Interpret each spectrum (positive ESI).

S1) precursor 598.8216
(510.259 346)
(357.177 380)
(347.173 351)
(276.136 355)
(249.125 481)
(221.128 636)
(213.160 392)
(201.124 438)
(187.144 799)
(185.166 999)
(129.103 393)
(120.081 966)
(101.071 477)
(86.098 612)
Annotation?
By mass alone: 101.071 C4H9N2O+. Formula: undetermined. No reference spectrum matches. Retention 3.5 min.

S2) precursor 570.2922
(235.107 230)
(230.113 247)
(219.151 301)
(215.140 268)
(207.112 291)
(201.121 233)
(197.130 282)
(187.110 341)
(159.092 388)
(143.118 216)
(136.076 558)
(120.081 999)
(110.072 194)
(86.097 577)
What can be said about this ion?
C29H40N5O7+; most likely C29H39N5O7 as [M+H]+. No structure assigned. Estimated probability 0.83. Retention 3.5 min.
Fragment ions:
  235.107: C12H15N2O3+
  230.113: C9H16N3O4+
  215.140: C10H19N2O3+
  207.112: C11H15N2O2+
  187.110: C11H13N3+•
  159.092: C10H11N2+
  143.118: C7H15N2O+
  110.072: C5H8N3+
  86.097: C5H12N+
Ranked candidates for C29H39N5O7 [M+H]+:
  0.23 DADLE, CC(C)CC(NC(=O)C(Cc1ccccc1)NC(=O)CNC(=O)C(C)NC(=O)C(N)Cc1ccc(O)cc1)C(=O)O
  0.77 other

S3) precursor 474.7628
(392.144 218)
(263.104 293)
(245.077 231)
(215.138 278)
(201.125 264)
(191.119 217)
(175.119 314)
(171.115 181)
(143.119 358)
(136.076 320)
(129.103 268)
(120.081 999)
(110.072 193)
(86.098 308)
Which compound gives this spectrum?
Formula: undetermined. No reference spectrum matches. Retention 3.5 min.

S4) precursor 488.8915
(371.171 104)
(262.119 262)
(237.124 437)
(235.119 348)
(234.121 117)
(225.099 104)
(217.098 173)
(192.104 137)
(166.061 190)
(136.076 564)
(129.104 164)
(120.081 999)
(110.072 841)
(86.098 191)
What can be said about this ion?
Formula: undetermined. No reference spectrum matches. Retention 3.5 min.

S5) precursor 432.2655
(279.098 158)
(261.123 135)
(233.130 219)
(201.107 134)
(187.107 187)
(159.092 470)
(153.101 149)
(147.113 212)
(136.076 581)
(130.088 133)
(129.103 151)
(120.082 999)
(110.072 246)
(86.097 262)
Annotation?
By mass alone: 159.092 C10H11N2+. Formula: undetermined. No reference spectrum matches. Retention 3.5 min.

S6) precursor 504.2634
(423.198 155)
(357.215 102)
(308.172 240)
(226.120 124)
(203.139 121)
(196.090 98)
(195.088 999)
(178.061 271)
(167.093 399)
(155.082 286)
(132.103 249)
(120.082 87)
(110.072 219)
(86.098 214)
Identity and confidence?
By mass alone: 155.082 C7H11N2O2+. Formula: undetermined. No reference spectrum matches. Retention 3.5 min.

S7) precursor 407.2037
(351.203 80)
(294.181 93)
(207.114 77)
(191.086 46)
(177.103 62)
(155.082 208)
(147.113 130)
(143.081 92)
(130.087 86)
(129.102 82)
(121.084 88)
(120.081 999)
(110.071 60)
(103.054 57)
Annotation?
By mass alone: 155.082 C7H11N2O2+, 143.081 C6H11N2O2+, 110.071 C5H8N3+, 103.054 C8H7+. Formula: undetermined. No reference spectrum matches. Retention 3.5 min.

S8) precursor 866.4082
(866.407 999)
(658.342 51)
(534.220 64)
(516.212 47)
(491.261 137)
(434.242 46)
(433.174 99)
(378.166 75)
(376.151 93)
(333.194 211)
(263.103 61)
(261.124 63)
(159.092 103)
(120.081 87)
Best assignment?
Tentative composition C41H56N9O12+. Estimated probability 0.64. Retention 3.5 min.
Fragment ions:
  866.407: precursor
  261.124: C14H17N2O3+
  159.092: C10H11N2+

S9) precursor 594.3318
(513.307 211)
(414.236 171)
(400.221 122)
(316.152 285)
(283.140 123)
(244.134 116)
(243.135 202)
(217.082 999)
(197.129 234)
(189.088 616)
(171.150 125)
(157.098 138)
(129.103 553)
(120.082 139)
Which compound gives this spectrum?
Formula: undetermined. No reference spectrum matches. Retention 3.5 min.

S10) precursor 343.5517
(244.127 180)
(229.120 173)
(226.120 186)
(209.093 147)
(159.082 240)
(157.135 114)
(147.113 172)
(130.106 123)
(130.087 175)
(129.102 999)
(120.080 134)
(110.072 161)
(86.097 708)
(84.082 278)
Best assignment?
By mass alone: 130.087 C6H12NO2+, 86.097 C5H12N+. Formula: undetermined. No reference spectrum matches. Retention 3.5 min.

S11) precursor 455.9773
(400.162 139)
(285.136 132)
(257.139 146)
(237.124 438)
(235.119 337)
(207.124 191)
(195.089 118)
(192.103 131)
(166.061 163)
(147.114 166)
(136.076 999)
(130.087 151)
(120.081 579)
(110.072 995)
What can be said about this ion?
By mass alone: 130.087 C6H12NO2+. Formula: undetermined. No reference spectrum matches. Retention 3.6 min.

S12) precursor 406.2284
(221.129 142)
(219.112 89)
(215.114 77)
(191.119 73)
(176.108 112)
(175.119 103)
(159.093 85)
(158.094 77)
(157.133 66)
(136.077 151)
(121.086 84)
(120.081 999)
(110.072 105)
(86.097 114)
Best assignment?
By mass alone: 86.097 C5H12N+. Formula: undetermined. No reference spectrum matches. Retention 3.6 min.

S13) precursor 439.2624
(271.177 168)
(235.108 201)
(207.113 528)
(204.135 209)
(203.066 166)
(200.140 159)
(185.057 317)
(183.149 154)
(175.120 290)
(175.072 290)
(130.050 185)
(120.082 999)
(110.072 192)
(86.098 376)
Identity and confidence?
By mass alone: 130.050 C5H8NO3+. Formula: undetermined. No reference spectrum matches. Retention 3.6 min.

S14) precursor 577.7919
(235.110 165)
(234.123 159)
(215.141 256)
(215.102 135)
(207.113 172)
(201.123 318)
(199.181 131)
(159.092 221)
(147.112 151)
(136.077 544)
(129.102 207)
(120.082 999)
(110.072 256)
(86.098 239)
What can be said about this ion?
Formula: undetermined. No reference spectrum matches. Retention 3.6 min.

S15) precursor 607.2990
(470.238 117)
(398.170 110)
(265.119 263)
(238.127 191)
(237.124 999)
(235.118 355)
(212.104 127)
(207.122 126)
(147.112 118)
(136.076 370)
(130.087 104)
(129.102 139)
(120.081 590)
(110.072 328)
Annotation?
Formula: undetermined. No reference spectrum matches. Retention 3.6 min.

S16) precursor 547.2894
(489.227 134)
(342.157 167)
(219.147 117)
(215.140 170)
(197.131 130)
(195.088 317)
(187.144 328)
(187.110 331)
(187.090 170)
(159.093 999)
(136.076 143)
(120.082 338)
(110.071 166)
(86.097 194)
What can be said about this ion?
C26H39N6O7+; most likely C26H38N6O7 as [M+H]+. No structure assigned. Estimated probability 0.78. Retention 3.6 min.
Fragment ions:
  342.157: C17H20N5O3+
  195.088: C8H11N4O2+
  187.144: C9H19N2O2+
  187.110: C11H13N3+•
  159.093: C10H11N2+
  110.071: C5H8N3+
  86.097: C5H12N+

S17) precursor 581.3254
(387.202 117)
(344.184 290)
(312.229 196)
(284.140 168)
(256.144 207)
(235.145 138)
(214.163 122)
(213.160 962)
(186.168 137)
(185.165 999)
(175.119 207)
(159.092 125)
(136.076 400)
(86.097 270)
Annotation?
By mass alone: 159.092 C10H11N2+. Formula: undetermined. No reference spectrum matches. Retention 3.6 min.

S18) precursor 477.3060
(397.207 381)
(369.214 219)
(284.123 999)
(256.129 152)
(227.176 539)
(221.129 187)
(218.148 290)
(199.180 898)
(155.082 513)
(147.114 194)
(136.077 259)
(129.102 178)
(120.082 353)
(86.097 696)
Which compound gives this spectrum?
Formula: undetermined. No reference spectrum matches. Retention 3.6 min.

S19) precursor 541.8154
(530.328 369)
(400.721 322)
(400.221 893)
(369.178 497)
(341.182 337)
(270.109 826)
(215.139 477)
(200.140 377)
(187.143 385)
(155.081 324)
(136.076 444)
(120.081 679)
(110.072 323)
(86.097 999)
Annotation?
By mass alone: 86.097 C5H12N+. Formula: undetermined. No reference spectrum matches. Retention 3.6 min.

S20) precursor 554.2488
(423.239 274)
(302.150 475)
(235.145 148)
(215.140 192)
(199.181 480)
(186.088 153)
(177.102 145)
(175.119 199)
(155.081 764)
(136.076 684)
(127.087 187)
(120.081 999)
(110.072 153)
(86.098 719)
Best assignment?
By mass alone: 155.081 C7H11N2O2+, 127.087 C6H11N2O+. Formula: undetermined. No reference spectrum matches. Retention 3.6 min.

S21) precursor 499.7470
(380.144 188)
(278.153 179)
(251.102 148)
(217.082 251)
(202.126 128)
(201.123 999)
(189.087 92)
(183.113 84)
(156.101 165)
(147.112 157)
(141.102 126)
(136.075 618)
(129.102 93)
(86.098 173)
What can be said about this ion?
Formula: undetermined. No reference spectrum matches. Retention 3.6 min.

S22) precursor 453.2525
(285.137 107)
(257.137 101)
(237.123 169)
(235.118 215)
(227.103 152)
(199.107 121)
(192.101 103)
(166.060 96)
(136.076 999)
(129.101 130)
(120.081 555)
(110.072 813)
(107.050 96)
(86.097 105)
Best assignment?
By mass alone: 107.050 C7H7O+. Formula: undetermined. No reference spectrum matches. Retention 3.6 min.

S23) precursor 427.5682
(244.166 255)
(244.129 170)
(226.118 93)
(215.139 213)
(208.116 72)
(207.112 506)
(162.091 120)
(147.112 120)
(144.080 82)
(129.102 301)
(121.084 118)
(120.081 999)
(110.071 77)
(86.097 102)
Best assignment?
By mass alone: 144.080 C10H10N+, 110.071 C5H8N3+. Formula: undetermined. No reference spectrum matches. Retention 3.7 min.

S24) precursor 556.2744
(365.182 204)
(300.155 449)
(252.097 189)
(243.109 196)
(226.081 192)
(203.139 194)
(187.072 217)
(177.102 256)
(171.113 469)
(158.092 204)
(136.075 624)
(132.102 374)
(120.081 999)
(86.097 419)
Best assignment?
By mass alone: 132.102 C6H14NO2+. Formula: undetermined. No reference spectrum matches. Retention 3.7 min.

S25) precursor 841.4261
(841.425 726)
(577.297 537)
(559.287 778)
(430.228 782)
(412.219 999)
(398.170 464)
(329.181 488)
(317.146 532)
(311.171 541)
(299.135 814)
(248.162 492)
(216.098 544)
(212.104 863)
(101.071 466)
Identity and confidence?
By mass alone: 101.071 C4H9N2O+. Formula: undetermined. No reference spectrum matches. Retention 3.7 min.

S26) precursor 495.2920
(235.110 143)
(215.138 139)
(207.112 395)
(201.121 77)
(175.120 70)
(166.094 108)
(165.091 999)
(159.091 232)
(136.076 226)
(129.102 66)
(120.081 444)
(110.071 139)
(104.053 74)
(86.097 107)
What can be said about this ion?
By mass alone: 159.091 C10H11N2+, 110.071 C5H8N3+, 86.097 C5H12N+. Formula: undetermined. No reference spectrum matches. Retention 3.7 min.

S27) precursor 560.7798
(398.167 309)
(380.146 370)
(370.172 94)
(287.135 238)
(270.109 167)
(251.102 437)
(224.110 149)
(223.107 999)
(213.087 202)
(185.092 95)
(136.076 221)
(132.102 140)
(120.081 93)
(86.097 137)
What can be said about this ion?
Formula: undetermined. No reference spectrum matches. Retention 3.7 min.

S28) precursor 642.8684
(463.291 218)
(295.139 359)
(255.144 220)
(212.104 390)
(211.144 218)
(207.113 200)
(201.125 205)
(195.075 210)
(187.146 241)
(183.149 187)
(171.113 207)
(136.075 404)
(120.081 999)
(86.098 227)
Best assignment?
Formula: undetermined. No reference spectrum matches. Retention 3.7 min.

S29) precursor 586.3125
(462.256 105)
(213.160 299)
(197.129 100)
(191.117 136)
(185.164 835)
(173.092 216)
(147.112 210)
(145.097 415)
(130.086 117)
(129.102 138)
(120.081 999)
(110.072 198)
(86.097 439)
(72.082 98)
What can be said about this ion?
By mass alone: 173.092 C7H13N2O3+, 145.097 C6H13N2O2+. Formula: undetermined. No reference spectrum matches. Retention 3.8 min.

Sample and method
Organism or sample type: Mus musculus
MS platform: impact
This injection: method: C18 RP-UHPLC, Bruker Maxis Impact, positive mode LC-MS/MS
Keywords: GNPS, Metabolomics, mus musculus
